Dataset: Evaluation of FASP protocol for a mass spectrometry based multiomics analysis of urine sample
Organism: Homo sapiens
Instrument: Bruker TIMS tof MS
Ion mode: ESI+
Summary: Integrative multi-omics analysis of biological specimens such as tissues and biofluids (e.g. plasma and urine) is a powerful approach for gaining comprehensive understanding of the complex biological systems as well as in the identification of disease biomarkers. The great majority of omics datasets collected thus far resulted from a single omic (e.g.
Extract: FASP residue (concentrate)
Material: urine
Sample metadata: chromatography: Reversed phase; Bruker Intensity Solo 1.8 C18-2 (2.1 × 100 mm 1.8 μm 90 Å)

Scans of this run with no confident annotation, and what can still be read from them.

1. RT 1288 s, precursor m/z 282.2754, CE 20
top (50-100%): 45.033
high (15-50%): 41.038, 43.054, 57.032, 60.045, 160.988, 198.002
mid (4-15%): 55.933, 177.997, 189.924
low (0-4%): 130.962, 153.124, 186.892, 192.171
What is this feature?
Ion formula probably C18H36NO+. This scan alone may not settle the call. Confidence 0.86.
Assigned peaks: m/z 41.038 C3H5+; m/z 43.054 C3H7+; m/z 45.033 C2H5O+; m/z 57.032 C3H5O+
Structure candidates for C18H37NO2 [M+H-H2O]+, most likely first: Palmitoylethanolamide, CCCCCCCCCCCCCCCC(=O)NCCO 0.05; not listed 0.95

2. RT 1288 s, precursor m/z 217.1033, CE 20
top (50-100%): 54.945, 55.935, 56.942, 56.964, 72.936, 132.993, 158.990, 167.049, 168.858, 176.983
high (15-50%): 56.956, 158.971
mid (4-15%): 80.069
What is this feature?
Likely inorganic or metal-containing ion. This scan alone may not settle the call. Confidence 0.76.

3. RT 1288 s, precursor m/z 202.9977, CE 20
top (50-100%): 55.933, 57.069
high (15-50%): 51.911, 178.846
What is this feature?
Likely inorganic or metal-containing ion. Confidence 0.65.

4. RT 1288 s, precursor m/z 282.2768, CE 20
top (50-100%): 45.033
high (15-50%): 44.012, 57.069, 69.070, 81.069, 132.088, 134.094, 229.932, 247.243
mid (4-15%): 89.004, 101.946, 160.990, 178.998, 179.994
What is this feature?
Ion formula probably C18H36NO+. Confidence 0.71.
Assigned peaks: m/z 44.012 CH2NO+; m/z 45.033 C2H5O+; m/z 57.069 C4H9+; m/z 69.070 C5H9+; m/z 81.069 C6H9+
Structure candidates for C18H37NO2 [M+H-H2O]+, most likely first: Palmitoylethanolamide, CCCCCCCCCCCCCCCC(=O)NCCO 0.17; not listed 0.83

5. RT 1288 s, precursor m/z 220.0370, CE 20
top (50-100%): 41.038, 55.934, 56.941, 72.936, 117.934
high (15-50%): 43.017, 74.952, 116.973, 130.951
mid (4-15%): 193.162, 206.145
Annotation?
Likely inorganic or metal-containing ion. Confidence 0.65.

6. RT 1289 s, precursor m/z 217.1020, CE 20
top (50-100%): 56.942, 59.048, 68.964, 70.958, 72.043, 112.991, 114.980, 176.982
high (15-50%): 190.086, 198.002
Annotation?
Likely inorganic or metal-containing ion. This scan alone may not settle the call. Confidence 0.78.

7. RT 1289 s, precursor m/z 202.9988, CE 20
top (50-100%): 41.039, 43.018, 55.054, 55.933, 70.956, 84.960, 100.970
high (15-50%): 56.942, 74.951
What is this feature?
Likely inorganic or metal-containing ion. Confidence 0.65.

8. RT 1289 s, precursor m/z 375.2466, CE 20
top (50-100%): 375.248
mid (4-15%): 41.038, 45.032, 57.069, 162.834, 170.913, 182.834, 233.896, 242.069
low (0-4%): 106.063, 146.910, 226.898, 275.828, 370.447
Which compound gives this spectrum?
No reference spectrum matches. No formula scored well. Low-mass fragments fit 57.069 C4H9+, 41.038 C3H5+.

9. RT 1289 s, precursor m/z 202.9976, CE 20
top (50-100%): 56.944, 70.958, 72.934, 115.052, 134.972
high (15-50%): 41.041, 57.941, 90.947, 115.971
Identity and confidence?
Likely inorganic or metal-containing ion. Confidence 0.65.

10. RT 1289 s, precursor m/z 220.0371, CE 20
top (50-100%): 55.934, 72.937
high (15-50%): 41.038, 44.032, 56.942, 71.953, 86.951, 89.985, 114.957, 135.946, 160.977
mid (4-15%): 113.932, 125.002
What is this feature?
Likely inorganic or metal-containing ion. Confidence 0.65.

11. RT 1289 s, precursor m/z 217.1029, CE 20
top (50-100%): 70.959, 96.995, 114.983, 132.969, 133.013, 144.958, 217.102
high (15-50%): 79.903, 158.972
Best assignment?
Likely inorganic or metal-containing ion. This scan alone may not settle the call. Confidence 0.74.

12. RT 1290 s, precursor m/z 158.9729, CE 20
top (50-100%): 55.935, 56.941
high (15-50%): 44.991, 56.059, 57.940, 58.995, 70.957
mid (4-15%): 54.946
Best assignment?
Likely inorganic or metal-containing ion. This scan alone may not settle the call. Confidence 0.77.

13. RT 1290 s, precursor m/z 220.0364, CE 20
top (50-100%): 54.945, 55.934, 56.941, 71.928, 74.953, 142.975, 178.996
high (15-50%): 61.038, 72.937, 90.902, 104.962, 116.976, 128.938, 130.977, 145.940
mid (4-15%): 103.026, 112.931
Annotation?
Likely inorganic or metal-containing ion. Confidence 0.65.

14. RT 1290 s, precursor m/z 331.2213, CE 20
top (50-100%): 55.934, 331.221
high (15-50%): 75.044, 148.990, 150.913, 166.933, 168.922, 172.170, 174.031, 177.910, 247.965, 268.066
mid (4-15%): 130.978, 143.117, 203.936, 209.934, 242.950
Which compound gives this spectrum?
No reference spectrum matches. No formula scored well. Low-mass fragments fit 143.117 C7H15N2O+, 75.044 C3H7O2+.

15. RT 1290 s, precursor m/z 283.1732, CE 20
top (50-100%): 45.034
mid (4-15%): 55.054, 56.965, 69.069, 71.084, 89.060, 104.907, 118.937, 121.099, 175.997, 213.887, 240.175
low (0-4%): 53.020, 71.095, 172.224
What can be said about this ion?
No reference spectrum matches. Ranked ion formulas (unconfirmed): C12H27O7+, score 0.17. Low-mass fragments fit 55.054 C4H7+, 45.034 C2H5O+.

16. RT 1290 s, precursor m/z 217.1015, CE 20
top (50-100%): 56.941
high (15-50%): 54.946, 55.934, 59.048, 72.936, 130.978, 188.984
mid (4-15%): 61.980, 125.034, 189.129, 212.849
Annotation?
Likely inorganic or metal-containing ion. This scan alone may not settle the call. Confidence 0.78.

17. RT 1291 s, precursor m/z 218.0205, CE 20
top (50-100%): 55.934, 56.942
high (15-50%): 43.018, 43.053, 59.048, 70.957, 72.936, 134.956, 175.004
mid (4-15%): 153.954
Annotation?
Likely inorganic or metal-containing ion. Confidence 0.80.

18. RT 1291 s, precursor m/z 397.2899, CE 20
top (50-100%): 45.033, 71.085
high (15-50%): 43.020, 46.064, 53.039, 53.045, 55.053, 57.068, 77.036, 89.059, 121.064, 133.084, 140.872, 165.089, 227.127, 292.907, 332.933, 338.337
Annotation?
Ion formula probably C23H41O5+. This scan alone may not settle the call. Confidence 0.79.
Assigned peaks: m/z 45.033 C2H5O+; m/z 53.039 C4H5+; m/z 55.053 C4H7+; m/z 71.085 C5H11+; m/z 121.064 C8H9O+; m/z 227.127 C12H19O4+
Structure candidates for C23H40O5 [M+H]+, most likely first: nonoxynol 4, CCCCCCCCCc1ccc(OCCOCCOCCOCCO)cc1 0.11; CC(C)CCCCCCc1ccc(OCCOCCOCCOCCO)cc1 0.04; not listed 0.85

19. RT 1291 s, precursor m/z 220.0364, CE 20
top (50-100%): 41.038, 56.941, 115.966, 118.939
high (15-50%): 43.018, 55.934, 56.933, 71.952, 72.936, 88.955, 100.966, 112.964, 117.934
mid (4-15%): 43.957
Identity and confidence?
Likely inorganic or metal-containing ion. Confidence 0.65.

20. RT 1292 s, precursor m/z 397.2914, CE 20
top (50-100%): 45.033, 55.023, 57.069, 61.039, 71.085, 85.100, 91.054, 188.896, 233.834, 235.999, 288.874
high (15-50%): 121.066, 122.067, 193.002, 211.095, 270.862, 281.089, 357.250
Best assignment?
Ion formula probably C23H41O5+. Much of the strong signal is not assigned to this ion.

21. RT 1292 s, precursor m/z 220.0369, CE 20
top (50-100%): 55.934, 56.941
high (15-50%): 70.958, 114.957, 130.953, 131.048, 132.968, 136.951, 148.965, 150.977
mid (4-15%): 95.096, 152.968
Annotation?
Likely inorganic or metal-containing ion. Confidence 0.65.

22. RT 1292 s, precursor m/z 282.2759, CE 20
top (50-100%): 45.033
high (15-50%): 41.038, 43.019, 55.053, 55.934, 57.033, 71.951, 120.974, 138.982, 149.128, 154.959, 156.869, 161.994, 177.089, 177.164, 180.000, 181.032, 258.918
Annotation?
Ion formula probably C18H36NO+. This scan alone may not settle the call. Much of the strong signal is not assigned to this ion.

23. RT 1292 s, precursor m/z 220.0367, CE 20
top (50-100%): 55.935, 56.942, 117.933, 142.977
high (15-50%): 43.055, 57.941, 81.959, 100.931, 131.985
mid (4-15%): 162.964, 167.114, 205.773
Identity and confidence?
Likely inorganic or metal-containing ion. Confidence 0.65.

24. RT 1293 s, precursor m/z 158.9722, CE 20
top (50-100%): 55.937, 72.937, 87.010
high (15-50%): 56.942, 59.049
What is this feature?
Likely inorganic or metal-containing ion. Confidence 0.65.

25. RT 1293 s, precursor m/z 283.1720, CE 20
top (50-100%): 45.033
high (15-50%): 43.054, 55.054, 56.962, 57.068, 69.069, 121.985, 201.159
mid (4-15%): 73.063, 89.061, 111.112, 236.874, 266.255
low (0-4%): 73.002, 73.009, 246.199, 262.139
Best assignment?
Ion formula probably C12H27O7+. This spectrum alone may not be enough to confirm it. Confidence 0.76.
Assigned peaks: m/z 43.054 C3H7+; m/z 45.033 C2H5O+; m/z 55.054 C4H7+; m/z 69.069 C5H9+; m/z 73.063 C4H9O+
Structure candidates for C12H26O7 [M+H]+, most likely first: Hexaethylene glycol, OCCOCCOCCOCCOCCOCCO 0.56; not listed 0.44
